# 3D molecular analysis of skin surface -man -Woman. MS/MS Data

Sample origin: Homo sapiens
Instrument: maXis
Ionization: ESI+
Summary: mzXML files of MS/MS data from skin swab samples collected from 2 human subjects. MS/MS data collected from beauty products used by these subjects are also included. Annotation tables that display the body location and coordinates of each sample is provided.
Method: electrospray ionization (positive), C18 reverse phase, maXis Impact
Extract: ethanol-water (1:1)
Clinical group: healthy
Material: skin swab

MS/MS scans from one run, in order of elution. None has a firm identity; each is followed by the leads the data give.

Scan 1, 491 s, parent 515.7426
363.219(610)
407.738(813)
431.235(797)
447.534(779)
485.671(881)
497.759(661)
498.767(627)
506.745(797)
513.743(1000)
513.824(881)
Likely inorganic or metal-containing ion.

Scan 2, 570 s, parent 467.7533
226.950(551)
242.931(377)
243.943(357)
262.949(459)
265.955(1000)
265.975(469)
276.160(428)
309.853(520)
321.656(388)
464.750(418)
Likely inorganic or metal-containing ion.

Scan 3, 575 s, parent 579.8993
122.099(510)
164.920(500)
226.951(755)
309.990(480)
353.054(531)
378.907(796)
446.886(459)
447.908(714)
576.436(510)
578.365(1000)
Likely inorganic or metal-containing ion.
